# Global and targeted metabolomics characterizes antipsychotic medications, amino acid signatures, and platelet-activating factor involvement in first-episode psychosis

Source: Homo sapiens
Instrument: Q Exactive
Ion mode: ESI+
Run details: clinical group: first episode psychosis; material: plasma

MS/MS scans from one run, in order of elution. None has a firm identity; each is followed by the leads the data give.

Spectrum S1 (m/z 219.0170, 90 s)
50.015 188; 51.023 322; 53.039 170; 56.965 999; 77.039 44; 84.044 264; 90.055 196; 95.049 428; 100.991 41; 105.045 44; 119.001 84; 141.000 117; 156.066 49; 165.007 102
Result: Neutral losses: C6H10O5 to 56.965. Fragments with one fitting formula: 84.044 C4H6NO+, 53.039 C4H5+, 51.023 C4H3+. Commonly read as 84.044 (glutamate or glutamine fragment), though other structures fit.

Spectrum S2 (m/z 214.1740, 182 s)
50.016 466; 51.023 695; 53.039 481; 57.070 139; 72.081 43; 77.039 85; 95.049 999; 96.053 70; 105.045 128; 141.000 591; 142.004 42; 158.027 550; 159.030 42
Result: Unassigned.

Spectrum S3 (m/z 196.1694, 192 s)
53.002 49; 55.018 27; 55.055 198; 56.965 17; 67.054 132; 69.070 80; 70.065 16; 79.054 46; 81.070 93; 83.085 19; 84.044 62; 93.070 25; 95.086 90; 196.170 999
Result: Ion C12H22NO+, likely [M+H]+ of C12H21NO; structure open. (p = 0.74).
Ranked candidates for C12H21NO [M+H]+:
  5-[(E)-oct-1-enyl]pyrrolidin-2-one, CCCCCCC=CC1CCC(=O)N1: 16%
  something else: 84%
Assigned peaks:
  53.002 C3HO+ (loss of C9H21N)
  55.018 C3H3O+ (loss of C9H19N)
  55.055 C4H7+ (loss of C8H15NO)
  67.054 C5H7+ (loss of C7H15NO)
  69.070 C5H9+ (loss of C7H13NO)
  70.065 C4H8N+ (loss of C8H14O)
  79.054 C6H7+ (loss of C6H15NO)
  81.070 C6H9+ (loss of C6H13NO)
  83.085 C6H11+ (loss of C6H11NO)
  84.044 C4H6NO+ (loss of C8H16)
  93.070 C7H9+ (loss of C5H13NO)
  95.086 C7H11+ (loss of C5H11NO)
  196.170 C12H22NO+ (precursor)

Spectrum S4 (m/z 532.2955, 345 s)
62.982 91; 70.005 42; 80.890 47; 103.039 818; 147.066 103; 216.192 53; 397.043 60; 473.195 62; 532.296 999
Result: Fragments with one fitting formula: 103.039 C4H7O3+. Ranked ion formulas (unconfirmed): C22H46NO13+ (score 0.12, explains 54%).

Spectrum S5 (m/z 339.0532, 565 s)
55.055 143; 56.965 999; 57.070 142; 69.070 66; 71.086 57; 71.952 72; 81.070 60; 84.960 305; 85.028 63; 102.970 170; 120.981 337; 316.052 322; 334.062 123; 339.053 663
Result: Fragments with one fitting formula: 85.028 C4H5O2+, 81.070 C6H9+, 71.086 C5H11+, 69.070 C5H9+, 57.070 C4H9+, 55.055 C4H7+.

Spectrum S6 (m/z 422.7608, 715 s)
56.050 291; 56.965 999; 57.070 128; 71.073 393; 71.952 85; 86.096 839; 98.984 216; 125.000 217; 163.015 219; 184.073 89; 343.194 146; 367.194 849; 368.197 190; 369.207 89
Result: Fragments with one fitting formula: 86.096 C5H12N+, 57.070 C4H9+, 56.050 C3H6N+.

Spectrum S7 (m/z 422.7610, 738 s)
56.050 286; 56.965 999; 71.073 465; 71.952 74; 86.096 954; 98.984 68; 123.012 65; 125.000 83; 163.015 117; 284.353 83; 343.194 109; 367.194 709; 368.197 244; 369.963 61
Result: Fragments with one fitting formula: 86.096 C5H12N+, 56.050 C3H6N+. Commonly read as 86.096 (leucine or isoleucine immonium), though other structures fit.

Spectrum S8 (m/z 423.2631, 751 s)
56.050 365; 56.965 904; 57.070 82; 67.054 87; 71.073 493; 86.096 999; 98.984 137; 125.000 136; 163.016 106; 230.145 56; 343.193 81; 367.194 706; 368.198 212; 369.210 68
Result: Fragments with one fitting formula: 86.096 C5H12N+, 67.054 C5H7+, 57.070 C4H9+, 56.050 C3H6N+. Commonly read as 86.096 (leucine or isoleucine immonium), though other structures fit.

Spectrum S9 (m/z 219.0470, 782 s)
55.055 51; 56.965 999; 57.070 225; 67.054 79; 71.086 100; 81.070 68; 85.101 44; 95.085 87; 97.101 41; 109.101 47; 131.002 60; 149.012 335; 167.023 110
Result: Tentative composition C12H11O2S+. This spectrum alone may not be enough to confirm it. Much of the strong signal is not assigned to this ion.

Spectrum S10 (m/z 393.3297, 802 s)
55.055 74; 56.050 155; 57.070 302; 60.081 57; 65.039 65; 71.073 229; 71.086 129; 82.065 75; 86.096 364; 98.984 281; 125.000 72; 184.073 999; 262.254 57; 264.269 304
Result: Fragments with one fitting formula: 86.096 C5H12N+, 82.065 C5H8N+, 71.086 C5H11+, 65.039 C5H5+, 60.081 C3H10N+, 57.070 C4H9+, 56.050 C3H6N+, 55.055 C4H7+.

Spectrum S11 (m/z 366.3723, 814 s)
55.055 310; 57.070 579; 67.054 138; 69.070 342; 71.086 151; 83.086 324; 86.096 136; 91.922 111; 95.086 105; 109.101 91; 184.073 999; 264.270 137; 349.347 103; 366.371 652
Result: Neutral losses: NH3 to 349.347. Fragments with one fitting formula: 109.101 C8H13+, 95.086 C7H11+, 86.096 C5H12N+, 83.086 C6H11+, 71.086 C5H11+, 69.070 C5H9+, 67.054 C5H7+, 57.070 C4H9+, 55.055 C4H7+.

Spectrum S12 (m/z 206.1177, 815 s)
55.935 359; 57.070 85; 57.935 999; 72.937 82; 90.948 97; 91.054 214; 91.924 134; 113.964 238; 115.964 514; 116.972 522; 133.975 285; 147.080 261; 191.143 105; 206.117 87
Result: Fragments with one fitting formula: 91.054 C7H7+, 57.070 C4H9+. Commonly read as 91.054 (benzyl or tropylium), though other structures fit.

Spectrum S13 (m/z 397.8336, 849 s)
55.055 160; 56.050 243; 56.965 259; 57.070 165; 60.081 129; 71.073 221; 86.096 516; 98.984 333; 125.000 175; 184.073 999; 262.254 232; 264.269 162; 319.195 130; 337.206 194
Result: Fragments with one fitting formula: 86.096 C5H12N+, 60.081 C3H10N+, 57.070 C4H9+, 56.050 C3H6N+, 55.055 C4H7+.

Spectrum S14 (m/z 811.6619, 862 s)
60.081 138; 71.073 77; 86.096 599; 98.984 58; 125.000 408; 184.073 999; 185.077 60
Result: Likely the lipid SM 42:3;O2 (C47H91N2O6P, [M+H]+). (p = 0.78).
Assigned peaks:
  60.081 C3H10N+
  86.096 C5H12N+
  98.984 H4O4P+
  125.000 C2H6O4P+
  184.073 C5H15NO4P+
